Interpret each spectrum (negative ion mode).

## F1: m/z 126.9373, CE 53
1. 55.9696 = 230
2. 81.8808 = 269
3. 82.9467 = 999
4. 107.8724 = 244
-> Reads as inorganic or metal-containing ion. Eluted at 11.4 min.

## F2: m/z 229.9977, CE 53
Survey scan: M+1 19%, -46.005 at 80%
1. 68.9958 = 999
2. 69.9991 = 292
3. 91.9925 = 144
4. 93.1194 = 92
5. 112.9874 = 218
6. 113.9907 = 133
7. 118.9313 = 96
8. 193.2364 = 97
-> Tentative composition C4H3F6O4-. The selected precursor is its M+1 isotope peak. Eluted at 11.4 min.

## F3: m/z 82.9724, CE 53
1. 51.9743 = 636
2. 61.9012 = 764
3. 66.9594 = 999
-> Reads as inorganic or metal-containing ion. A better scan would help confirm this. Eluted at 11.4 min.

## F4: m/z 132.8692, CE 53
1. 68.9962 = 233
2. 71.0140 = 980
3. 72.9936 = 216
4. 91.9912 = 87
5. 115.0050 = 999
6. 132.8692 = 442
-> Unknown. The spectrum may be mixed. Eluted at 11.5 min.

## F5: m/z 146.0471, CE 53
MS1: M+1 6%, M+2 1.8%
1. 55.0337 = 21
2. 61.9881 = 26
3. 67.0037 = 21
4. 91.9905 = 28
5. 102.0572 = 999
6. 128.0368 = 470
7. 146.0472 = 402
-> Precursor loses H2O to 128.0368, CO2 to 102.0572. Eluted at 11.5 min.

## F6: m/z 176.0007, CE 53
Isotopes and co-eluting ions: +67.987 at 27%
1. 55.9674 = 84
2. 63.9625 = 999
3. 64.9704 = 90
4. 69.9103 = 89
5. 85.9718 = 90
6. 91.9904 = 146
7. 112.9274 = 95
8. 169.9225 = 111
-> Reads as inorganic or metal-containing ion. Eluted at 11.5 min.

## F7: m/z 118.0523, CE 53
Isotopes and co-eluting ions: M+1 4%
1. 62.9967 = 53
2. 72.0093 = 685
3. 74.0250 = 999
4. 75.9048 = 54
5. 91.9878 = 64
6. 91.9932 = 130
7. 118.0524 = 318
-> Unknown. Eluted at 11.5 min.

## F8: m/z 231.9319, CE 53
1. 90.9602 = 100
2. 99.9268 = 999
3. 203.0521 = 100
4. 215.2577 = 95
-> Reads as inorganic or metal-containing ion. Eluted at 11.5 min.

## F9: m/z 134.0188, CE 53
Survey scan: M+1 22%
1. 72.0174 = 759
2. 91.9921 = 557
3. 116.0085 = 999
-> Tentative composition C5HN4O-. The selected precursor is its M+1 isotope peak. Eluted at 11.5 min.

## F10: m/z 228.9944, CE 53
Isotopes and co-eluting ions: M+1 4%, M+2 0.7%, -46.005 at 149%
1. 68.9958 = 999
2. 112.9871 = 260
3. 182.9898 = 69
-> Tentative composition C4H3F6O4-. Eluted at 11.6 min.
Peaks:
68.9958 CF3-
182.9898 C3HF6O2- (CH2O2 lost)

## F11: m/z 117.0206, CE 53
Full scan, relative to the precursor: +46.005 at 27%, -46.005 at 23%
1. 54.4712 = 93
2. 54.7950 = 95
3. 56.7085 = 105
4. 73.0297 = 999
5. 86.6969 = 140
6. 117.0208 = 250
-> Tentative composition C5HN4-. Another ion of the same compound would help confirm this. Eluted at 11.6 min.

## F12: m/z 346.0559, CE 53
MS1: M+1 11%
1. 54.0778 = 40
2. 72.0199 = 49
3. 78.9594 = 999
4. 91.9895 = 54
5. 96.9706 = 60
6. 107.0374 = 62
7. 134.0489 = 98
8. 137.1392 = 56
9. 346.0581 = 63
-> Likely adenosine 5'-monophosphate, Nc1ncnc2c1ncn2C1OC(COP(=O)(O)O)C(O)C1O (C10H14N5O7P, [M-H]-). Eluted at 11.6 min.
Peaks:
78.9594 O3P- metaphosphate
96.9706 H2O4P- dihydrogen phosphate
346.0581 C10H13N5O7P- (precursor)
Structure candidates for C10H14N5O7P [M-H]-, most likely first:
adenosine 5'-monophosphate, Nc1ncnc2c1ncn2C1OC(COP(=O)(O)O)C(O)C1O (0.83)
other (0.17)

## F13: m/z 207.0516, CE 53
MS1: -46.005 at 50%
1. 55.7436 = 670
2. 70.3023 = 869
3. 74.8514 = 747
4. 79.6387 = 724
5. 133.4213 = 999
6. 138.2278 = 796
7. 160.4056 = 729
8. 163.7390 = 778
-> Tentative composition C7H11O7-. A better scan would help confirm this. Much of the strong signal is not assigned to this ion. Eluted at 11.6 min.

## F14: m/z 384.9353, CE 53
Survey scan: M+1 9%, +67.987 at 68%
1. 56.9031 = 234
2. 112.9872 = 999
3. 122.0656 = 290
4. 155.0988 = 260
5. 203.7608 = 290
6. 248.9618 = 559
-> Reads as inorganic or metal-containing ion. Eluted at 11.7 min.

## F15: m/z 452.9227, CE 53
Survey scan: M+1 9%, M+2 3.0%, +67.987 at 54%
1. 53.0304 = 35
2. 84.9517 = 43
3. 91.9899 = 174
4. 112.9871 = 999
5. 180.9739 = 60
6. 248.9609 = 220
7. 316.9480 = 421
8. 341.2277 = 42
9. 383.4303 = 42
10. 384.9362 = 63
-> Reads as inorganic or metal-containing ion. Eluted at 11.7 min.

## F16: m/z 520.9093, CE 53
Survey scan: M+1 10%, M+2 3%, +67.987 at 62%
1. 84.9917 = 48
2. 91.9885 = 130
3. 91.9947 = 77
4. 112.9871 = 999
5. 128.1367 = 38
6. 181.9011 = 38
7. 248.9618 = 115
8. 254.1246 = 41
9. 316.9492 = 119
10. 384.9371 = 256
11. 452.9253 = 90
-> Reads as inorganic or metal-containing ion. Eluted at 11.7 min.

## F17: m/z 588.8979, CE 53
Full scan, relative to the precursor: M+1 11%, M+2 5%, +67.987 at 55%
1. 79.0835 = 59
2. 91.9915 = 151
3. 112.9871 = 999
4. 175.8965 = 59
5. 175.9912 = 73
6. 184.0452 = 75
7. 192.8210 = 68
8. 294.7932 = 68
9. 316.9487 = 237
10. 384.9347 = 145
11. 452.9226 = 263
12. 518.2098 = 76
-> Reads as inorganic or metal-containing ion. Eluted at 11.7 min.

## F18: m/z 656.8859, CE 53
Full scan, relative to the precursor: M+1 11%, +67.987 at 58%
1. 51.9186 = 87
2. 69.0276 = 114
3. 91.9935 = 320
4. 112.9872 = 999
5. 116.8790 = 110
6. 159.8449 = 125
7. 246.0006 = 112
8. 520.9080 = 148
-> Reads as inorganic or metal-containing ion. Eluted at 11.7 min.

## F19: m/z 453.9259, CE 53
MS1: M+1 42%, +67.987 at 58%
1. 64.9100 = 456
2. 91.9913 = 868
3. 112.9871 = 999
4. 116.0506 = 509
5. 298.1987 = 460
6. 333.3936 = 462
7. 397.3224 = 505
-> Reads as inorganic or metal-containing ion. A better scan would help confirm this. Eluted at 11.8 min.

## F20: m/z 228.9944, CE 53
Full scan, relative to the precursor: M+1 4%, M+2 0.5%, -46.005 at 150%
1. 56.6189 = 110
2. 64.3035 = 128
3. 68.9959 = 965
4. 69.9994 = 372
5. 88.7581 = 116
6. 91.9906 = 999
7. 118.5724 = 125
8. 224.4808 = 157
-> Ion formula C4H3F6O4-; adduct and structure open. A better scan would help confirm this. Eluted at 11.8 min.

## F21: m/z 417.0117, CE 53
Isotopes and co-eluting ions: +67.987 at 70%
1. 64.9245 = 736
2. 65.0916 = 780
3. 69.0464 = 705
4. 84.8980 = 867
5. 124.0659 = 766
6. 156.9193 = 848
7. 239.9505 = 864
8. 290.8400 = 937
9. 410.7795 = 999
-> Reads as inorganic or metal-containing ion. Eluted at 11.8 min.

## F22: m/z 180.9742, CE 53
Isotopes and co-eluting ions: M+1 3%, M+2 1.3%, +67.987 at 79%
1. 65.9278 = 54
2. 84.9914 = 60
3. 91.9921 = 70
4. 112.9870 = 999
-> Reads as inorganic or metal-containing ion. Eluted at 11.9 min.

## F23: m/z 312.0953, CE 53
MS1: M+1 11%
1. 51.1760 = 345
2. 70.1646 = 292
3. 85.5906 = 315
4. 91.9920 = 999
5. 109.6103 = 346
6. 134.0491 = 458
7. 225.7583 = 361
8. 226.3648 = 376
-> Tentative composition C11H14N5O6-. A better scan would help confirm this. Much of the strong signal is not assigned to this ion. Eluted at 11.9 min.

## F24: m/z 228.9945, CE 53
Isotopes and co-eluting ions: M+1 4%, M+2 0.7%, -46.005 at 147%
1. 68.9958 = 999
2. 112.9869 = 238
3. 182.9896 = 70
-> Tentative composition C4H3F6O4-. Eluted at 11.9 min.
Peaks:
68.9958 CF3-
182.9896 C3HF6O2- (CH2O2 lost)

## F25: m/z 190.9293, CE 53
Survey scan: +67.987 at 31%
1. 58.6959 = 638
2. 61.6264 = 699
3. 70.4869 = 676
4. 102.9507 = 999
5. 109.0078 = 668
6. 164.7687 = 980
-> Reads as inorganic or metal-containing ion. A better scan would help confirm this. Eluted at 12.0 min.

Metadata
Instrument: Thermo Q Exactive Orbitrap
Study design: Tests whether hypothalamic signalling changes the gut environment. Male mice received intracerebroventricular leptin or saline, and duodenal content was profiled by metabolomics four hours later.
Sample metadata: run type: pooled QC; material: Duodenum; chromatography: HILIC; Merck SeQuant ZIC-HILIC (150 x 2.1 mm, 5 µm)
Study: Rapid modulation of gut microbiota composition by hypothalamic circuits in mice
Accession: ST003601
